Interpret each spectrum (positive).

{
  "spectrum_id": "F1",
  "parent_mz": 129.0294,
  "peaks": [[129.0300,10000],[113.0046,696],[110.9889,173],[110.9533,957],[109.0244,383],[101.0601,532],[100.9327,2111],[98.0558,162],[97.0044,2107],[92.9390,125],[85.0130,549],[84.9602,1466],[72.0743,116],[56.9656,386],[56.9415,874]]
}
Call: Reads as inorganic or metal-containing ion. tR 278 s.

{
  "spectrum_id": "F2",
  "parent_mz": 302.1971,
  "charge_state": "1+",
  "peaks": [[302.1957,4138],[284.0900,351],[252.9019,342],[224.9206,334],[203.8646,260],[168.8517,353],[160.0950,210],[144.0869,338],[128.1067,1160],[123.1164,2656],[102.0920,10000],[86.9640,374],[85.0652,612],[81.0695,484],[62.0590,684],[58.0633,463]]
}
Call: Tentatively CC1(C)CC(OC(=O)CCC(=O)O)CC(C)(C)N1CCO (C15H27NO5, [M+H]+). tR 278 s.
Peak formulas, by exact mass: m/z 81.0695 C6H9+ | m/z 85.0652 C5H9O+ | m/z 102.0920 C5H12NO+ | m/z 123.1164 C9H15+ loss of C6H13NO5 | m/z 128.1067 C7H14NO+ loss of C8H14O4 | m/z 302.1957 precursor
Possible structures for C15H27NO5 [M+H]+ (probability): CC1(C)CC(OC(=O)CCC(=O)O)CC(C)(C)N1CCO 0.68 | none of these 0.32

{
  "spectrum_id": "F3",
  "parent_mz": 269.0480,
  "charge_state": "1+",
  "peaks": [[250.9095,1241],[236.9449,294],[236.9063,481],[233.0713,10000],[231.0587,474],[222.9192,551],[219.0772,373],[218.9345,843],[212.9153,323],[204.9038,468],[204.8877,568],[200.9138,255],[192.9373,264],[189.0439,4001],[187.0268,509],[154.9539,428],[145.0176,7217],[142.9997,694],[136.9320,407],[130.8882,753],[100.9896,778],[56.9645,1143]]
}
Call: Reads as metal adduct ion. tR 281 s.

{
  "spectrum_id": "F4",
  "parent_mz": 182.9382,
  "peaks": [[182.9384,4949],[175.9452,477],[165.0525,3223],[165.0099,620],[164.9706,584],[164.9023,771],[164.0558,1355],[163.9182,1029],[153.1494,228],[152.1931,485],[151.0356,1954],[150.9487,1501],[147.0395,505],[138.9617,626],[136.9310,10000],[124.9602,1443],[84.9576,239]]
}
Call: Best ion formula, uncertain: C5H2ClNaO2P+. This scan alone may not settle the call. tR 292 s.

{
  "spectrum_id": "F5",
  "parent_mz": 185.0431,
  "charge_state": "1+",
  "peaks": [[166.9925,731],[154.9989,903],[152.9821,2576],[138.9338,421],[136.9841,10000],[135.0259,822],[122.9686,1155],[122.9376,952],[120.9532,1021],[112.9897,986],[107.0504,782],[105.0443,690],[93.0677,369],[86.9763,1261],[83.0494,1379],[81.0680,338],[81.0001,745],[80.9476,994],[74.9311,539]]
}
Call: Formula: undetermined. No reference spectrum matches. tR 290 s.

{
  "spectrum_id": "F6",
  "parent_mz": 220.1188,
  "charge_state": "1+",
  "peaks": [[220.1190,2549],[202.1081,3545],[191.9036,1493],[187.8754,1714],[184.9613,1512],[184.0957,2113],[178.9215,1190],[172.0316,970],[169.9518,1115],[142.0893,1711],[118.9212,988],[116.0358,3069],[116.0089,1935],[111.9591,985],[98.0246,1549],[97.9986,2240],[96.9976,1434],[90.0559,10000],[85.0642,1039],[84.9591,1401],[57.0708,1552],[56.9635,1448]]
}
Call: Tentatively pantothenic acid, CC(C)(CO)C(O)C(=O)NCCC(=O)O (C9H17NO5, [M+H]+). tR 286 s.

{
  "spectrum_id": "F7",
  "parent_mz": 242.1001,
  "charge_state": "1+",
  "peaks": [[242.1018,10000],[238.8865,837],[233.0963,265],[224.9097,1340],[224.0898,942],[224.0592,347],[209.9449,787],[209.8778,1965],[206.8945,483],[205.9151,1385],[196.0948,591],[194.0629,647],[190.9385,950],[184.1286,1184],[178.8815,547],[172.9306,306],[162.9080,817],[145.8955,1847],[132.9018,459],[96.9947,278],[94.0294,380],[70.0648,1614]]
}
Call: Best ion formula, uncertain: C9H17NNaO5+. This scan alone may not settle the call. tR 285 s.

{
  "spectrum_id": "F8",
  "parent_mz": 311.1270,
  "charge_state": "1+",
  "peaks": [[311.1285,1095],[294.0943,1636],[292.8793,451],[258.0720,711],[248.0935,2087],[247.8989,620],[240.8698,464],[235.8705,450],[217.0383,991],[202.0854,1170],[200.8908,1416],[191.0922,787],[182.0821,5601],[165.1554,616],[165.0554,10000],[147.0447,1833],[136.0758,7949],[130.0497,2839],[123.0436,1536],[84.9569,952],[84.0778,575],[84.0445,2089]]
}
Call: Likely Glutamyltyrosine, NC(CCC(=O)NC(Cc1ccc(O)cc1)C(=O)O)C(=O)O (C14H18N2O6, [M+H]+). Likely class: Carboxylic acids and derivatives. tR 279 s.
Peak formulas, by exact mass: m/z 84.0445 C4H6NO+ | m/z 123.0436 C7H7O2+ loss of C7H12N2O4 | m/z 130.0497 C5H8NO3+ (*C(=O)CCC(N)C(=O)O) | m/z 136.0758 C8H10NO+ tyrosine immonium | m/z 147.0447 C9H7O2+ loss of C5H12N2O4 | m/z 165.0554 C9H9O3+ (*C(Cc1ccc(O)cc1)C(=O)O) | m/z 182.0821 C9H12NO3+ (*NC(Cc1ccc(O)cc1)C(=O)O) | m/z 191.0922 C8H15O5+ loss of C6H4N2O | m/z 248.0935 C13H14NO4+ loss of CH5NO2
Possible structures for C14H18N2O6 [M+H]+ (probability): Glutamyltyrosine, NC(CCC(=O)NC(Cc1ccc(O)cc1)C(=O)O)C(=O)O 0.86 | none of these 0.14

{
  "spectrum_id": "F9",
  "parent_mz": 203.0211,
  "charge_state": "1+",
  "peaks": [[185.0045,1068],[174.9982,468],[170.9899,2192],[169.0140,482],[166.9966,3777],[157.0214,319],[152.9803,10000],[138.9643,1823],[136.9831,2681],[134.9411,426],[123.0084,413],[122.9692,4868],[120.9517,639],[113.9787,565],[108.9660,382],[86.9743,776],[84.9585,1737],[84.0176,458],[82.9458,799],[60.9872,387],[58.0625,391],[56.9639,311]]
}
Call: Reads as inorganic or metal-containing ion. tR 295 s.

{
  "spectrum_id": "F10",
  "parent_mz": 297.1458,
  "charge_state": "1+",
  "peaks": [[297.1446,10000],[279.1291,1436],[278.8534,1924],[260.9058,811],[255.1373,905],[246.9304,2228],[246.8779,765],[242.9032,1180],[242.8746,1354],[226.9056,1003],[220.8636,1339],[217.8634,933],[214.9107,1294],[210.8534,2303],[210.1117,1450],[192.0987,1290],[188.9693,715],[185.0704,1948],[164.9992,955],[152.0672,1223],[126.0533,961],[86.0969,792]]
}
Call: Best ion formula, uncertain: C14H21N2O5+. This scan alone may not settle the call. tR 273 s.

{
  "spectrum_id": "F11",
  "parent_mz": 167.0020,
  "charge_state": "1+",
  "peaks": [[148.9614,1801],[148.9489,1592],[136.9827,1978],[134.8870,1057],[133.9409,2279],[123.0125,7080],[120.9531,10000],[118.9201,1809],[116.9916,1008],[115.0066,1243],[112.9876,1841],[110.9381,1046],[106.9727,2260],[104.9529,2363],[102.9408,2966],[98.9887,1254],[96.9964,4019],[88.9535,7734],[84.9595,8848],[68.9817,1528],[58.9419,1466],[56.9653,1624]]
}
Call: Reads as inorganic or metal-containing ion. tR 297 s.

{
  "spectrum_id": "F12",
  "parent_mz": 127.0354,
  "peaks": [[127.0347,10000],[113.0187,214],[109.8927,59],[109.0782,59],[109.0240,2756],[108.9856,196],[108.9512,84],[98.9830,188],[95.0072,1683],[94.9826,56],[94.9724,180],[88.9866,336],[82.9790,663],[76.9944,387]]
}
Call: Likely magnesium adduct ion: MgC3H7N2O2+. This scan alone may not settle the call. tR 279 s.

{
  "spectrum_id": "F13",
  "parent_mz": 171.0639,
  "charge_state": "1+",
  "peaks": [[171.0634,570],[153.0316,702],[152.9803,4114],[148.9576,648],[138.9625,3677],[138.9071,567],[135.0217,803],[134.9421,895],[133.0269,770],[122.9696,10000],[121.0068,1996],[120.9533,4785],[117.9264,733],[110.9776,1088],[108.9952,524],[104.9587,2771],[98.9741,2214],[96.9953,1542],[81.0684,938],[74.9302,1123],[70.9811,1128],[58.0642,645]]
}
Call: Reads as inorganic or metal-containing ion. tR 280 s.

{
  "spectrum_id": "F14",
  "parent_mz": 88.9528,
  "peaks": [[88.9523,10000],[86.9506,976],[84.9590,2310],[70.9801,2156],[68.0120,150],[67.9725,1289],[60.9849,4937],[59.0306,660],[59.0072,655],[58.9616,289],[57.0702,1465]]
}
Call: Reads as inorganic or metal-containing ion. tR 275 s.

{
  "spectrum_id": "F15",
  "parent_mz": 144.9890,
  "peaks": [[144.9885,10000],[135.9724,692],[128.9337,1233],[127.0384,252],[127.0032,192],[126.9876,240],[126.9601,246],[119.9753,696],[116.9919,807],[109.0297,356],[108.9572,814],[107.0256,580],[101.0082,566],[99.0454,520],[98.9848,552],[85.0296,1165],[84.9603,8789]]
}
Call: Reads as inorganic or metal-containing ion. tR 294 s.

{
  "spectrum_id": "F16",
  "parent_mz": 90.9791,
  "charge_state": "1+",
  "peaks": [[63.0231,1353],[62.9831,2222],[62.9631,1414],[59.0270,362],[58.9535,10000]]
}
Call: Reads as inorganic or metal-containing ion. tR 287 s.

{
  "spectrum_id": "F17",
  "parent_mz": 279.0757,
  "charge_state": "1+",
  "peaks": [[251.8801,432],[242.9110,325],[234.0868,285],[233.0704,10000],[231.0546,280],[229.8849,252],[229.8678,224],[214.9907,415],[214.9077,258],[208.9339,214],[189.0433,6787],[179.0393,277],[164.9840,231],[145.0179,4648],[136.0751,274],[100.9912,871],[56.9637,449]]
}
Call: Reads as metal adduct ion. tR 281 s.

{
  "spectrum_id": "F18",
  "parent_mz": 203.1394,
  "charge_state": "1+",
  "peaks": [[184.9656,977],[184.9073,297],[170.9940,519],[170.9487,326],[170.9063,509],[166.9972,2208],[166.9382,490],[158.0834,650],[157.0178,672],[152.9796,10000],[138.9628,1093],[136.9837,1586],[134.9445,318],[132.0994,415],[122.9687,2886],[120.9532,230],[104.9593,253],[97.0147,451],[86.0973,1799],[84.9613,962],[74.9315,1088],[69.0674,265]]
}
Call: Best ion formula, uncertain: C9H19N2O3+. The call may need more than this one scan. Much of the strong signal is not assigned to this ion. tR 276 s.

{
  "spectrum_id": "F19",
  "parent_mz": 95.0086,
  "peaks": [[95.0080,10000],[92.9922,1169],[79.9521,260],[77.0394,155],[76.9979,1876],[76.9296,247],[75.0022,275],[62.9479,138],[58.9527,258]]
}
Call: Precursor loses H2O to 76.9979, HF to 75.0022. Formula: undetermined. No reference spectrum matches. tR 289 s.

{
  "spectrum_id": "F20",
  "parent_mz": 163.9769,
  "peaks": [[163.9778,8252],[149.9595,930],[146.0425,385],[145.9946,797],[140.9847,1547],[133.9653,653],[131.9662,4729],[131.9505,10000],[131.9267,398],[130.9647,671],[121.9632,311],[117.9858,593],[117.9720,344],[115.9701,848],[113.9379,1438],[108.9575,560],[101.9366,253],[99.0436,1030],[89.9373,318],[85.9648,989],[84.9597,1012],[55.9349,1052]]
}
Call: Reads as inorganic or metal-containing ion. tR 295 s.

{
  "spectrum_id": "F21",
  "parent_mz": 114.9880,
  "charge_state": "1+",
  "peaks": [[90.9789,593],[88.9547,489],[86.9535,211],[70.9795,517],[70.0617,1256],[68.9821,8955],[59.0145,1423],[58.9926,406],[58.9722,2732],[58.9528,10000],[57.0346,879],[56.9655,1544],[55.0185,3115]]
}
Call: Reads as inorganic or metal-containing ion. tR 285 s.

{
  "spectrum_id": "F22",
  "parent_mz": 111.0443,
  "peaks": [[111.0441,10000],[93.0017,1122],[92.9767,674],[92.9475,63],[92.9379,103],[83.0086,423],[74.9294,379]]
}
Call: C6H7O2+; most likely C6H6O2 as [M+H]+. No structure assigned. tR 298 s.

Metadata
Organism or sample type: Mus musculus
Acquired on: 6545 Q-TOF LC/MS
Study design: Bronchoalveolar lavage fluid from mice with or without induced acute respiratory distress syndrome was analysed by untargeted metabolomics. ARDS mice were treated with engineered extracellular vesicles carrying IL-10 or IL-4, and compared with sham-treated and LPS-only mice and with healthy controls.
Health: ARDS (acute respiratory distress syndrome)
Extract: chloroform-methanol-water (1:3:1)
Latitude and longitude as deposited: 40.00 N, 83.02 W
Treatment: sham
Material: bronchoalveolar lavage fluid
Study: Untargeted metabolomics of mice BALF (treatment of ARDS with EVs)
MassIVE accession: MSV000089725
